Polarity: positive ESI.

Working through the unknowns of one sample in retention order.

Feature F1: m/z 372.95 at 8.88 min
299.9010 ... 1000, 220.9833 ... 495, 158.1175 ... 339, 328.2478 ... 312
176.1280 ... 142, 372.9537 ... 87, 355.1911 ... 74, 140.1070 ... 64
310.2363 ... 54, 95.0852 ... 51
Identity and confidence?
By mass alone: 158.1175 C8H16NO2+, 140.1070 C8H14NO+, 95.0852 C7H11+.

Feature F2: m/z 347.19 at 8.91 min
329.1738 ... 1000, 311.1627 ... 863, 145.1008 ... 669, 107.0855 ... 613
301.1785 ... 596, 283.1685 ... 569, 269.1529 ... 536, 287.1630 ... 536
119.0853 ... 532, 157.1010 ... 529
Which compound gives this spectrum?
Reads as calcium adduct ion (CaC16H34NO2Cl+). (p = 0.64)

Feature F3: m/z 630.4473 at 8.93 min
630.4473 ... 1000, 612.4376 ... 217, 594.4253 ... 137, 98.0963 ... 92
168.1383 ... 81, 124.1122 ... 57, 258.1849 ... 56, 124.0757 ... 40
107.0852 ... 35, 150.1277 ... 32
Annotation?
By mass alone: 168.1383 C10H18NO+, 150.1277 C10H16N+, 124.1122 C8H14N+, 124.0757 C7H10NO+, 107.0852 C8H11+, 98.0963 C6H12N+.

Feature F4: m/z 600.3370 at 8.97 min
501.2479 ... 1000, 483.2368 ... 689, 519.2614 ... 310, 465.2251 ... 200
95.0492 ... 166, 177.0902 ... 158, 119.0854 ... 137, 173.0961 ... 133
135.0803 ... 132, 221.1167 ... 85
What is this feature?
By mass alone: 135.0803 C9H11O+, 119.0854 C9H11+, 95.0492 C6H7O+.

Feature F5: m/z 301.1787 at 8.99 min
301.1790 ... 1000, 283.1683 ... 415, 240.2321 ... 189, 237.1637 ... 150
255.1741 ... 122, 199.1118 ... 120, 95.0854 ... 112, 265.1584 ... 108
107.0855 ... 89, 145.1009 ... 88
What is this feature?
By mass alone: 107.0855 C8H11+, 95.0854 C7H11+.

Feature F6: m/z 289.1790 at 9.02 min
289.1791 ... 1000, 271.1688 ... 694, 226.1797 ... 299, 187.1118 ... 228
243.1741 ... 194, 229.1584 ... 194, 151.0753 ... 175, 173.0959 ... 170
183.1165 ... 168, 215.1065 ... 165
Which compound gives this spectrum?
By mass alone: 151.0753 C9H11O2+.

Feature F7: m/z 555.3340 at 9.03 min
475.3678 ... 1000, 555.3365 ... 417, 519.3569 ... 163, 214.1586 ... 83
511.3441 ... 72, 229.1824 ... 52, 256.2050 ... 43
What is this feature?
Not annotated.

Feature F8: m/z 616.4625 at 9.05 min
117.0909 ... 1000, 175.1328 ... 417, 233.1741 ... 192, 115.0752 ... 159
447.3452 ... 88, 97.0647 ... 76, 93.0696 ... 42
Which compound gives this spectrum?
By mass alone: 117.0909 C6H13O2+, 115.0752 C6H11O2+, 97.0647 C6H9O+.

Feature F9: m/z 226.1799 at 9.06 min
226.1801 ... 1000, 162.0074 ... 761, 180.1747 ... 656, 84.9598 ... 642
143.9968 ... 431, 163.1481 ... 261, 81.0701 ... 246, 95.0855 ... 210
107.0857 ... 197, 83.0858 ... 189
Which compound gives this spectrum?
By mass alone: 163.1481 C12H19+, 107.0857 C8H11+, 95.0855 C7H11+, 83.0858 C6H11+, 81.0701 C6H9+.

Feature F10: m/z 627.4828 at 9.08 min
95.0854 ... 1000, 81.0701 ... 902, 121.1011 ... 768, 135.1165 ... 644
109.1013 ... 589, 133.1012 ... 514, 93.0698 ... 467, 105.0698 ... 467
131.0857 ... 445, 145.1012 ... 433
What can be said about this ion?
By mass alone: 135.1165 C10H15+, 131.0857 C10H11+, 121.1011 C9H13+, 109.1013 C8H13+, 105.0698 C8H9+, 95.0854 C7H11+, 93.0698 C7H9+, 81.0701 C6H9+.

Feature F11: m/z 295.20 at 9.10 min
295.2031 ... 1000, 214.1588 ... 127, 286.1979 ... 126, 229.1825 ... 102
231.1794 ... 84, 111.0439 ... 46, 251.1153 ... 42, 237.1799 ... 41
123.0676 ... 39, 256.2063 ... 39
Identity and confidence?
By mass alone: 111.0439 C6H7O2+.

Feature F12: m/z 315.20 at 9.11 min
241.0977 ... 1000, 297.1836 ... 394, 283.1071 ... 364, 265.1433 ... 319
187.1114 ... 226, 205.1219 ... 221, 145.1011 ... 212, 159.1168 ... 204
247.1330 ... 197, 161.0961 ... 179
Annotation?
Not annotated.

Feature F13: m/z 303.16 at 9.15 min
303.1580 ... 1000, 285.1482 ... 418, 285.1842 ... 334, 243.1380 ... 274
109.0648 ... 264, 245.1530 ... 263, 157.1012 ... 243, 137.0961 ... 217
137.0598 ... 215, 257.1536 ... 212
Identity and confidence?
Reads as calcium adduct ion (CaC15H28O2Na+). (p = 0.52)

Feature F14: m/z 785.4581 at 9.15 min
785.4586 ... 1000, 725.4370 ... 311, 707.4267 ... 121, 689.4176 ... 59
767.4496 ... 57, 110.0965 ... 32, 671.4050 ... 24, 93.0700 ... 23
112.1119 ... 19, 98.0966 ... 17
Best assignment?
By mass alone: 112.1119 C7H14N+, 110.0965 C7H12N+, 98.0966 C6H12N+, 93.0700 C7H9+.

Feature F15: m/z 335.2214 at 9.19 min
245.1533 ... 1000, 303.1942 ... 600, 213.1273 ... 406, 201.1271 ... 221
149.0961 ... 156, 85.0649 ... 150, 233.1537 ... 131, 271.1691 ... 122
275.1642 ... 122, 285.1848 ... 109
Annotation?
By mass alone: 149.0961 C10H13O+, 85.0649 C5H9O+.

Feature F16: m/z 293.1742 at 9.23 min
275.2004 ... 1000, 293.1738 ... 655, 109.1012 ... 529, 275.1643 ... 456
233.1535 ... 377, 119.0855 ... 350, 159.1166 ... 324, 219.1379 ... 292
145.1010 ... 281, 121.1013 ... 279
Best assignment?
By mass alone: 159.1166 C12H15+, 121.1013 C9H13+, 119.0855 C9H11+, 109.1012 C8H13+.

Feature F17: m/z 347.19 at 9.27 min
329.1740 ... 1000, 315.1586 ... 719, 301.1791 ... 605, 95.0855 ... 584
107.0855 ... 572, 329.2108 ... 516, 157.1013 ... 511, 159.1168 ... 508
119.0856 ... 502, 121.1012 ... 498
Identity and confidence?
Reads as calcium adduct ion (CaC16H34NO2Cl+). (p = 0.64)

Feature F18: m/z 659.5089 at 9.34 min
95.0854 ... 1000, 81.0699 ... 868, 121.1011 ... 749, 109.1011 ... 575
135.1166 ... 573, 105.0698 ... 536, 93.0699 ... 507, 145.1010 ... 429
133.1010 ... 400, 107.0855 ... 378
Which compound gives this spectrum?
By mass alone: 135.1166 C10H15+, 121.1011 C9H13+, 109.1011 C8H13+, 107.0855 C8H11+, 105.0698 C8H9+, 95.0854 C7H11+, 93.0699 C7H9+, 81.0699 C6H9+.

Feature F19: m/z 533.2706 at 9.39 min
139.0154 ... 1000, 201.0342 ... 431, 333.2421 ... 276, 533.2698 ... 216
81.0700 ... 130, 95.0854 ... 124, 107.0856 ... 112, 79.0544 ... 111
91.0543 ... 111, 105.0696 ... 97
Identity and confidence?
By mass alone: 107.0856 C8H11+, 105.0696 C8H9+, 95.0854 C7H11+, 91.0543 C7H7+, 81.0700 C6H9+, 79.0544 C6H7+.

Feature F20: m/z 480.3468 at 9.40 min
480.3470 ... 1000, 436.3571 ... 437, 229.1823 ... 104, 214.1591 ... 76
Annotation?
Unassigned.

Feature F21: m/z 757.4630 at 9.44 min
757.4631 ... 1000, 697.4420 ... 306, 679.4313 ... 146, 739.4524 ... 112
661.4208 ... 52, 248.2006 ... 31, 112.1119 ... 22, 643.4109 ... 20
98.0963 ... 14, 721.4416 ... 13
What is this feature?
By mass alone: 112.1119 C7H14N+.

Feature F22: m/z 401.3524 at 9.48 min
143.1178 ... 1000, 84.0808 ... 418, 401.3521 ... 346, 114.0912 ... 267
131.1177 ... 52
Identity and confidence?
By mass alone: 143.1178 C7H15N2O+, 131.1177 C6H15N2O+, 114.0912 C6H12NO+, 84.0808 C5H10N+.

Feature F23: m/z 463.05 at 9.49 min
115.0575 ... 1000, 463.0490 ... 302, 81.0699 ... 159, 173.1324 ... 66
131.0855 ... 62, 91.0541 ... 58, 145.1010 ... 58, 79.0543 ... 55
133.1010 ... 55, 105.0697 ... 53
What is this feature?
By mass alone: 173.1324 C13H17+, 131.0855 C10H11+, 105.0697 C8H9+, 91.0541 C7H7+, 81.0699 C6H9+, 79.0543 C6H7+.

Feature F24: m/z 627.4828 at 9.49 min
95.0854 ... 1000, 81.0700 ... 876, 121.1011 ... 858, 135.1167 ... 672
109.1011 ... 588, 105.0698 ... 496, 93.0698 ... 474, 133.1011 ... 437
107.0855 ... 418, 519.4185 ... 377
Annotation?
By mass alone: 135.1167 C10H15+, 121.1011 C9H13+, 109.1011 C8H13+, 107.0855 C8H11+, 105.0698 C8H9+, 95.0854 C7H11+, 93.0698 C7H9+, 81.0700 C6H9+.

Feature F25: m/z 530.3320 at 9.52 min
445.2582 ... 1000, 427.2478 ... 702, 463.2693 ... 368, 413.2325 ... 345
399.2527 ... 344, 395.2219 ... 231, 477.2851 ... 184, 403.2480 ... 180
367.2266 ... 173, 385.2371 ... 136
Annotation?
No confident match or formula.

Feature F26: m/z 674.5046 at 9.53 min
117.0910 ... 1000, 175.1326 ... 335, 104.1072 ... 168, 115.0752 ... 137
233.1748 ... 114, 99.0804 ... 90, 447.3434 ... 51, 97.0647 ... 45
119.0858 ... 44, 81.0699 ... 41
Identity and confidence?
By mass alone: 117.0910 C6H13O2+, 115.0752 C6H11O2+, 104.1072 C5H14NO+, 99.0804 C6H11O+.

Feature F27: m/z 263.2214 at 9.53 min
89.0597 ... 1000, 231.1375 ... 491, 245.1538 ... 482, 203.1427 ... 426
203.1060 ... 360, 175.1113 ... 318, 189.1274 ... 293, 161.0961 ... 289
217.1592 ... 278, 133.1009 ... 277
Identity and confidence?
By mass alone: 89.0597 C4H9O2+.

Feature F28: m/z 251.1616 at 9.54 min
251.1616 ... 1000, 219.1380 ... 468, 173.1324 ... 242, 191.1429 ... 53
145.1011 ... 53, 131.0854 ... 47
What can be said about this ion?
No confident match or formula.

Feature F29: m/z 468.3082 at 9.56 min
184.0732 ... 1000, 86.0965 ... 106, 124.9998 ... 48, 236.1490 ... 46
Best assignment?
By mass alone: 86.0965 C5H12N+.

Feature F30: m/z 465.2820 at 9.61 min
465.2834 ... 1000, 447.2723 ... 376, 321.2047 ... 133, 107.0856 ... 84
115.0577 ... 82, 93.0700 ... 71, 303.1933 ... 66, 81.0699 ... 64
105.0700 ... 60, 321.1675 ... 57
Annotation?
By mass alone: 107.0856 C8H11+, 105.0700 C8H9+, 93.0700 C7H9+, 81.0699 C6H9+.

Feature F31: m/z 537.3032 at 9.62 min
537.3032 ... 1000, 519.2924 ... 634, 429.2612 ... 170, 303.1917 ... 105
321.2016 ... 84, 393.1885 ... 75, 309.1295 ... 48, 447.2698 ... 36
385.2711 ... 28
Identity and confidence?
Unassigned.

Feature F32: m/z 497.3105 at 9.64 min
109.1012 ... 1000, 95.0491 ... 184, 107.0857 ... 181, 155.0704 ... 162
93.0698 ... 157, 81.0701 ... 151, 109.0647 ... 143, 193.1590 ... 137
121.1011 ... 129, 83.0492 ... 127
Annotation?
By mass alone: 155.0704 C8H11O3+, 121.1011 C9H13+, 109.1012 C8H13+, 109.0647 C7H9O+, 107.0857 C8H11+, 95.0491 C6H7O+, 93.0698 C7H9+, 83.0492 C5H7O+, 81.0701 C6H9+.

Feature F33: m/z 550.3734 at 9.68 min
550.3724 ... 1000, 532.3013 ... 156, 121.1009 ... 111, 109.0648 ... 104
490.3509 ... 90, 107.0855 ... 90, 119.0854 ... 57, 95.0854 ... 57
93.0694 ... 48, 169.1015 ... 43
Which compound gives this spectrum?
By mass alone: 169.1015 C13H13+, 121.1009 C9H13+, 119.0854 C9H11+, 109.0648 C7H9O+, 107.0855 C8H11+, 95.0854 C7H11+, 93.0694 C7H9+.

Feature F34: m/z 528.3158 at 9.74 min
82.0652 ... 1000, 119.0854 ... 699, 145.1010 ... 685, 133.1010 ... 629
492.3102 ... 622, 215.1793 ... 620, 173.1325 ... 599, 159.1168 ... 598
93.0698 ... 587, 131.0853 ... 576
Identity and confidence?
By mass alone: 173.1325 C13H17+, 159.1168 C12H15+, 131.0853 C10H11+, 119.0854 C9H11+, 93.0698 C7H9+, 82.0652 C5H8N+.
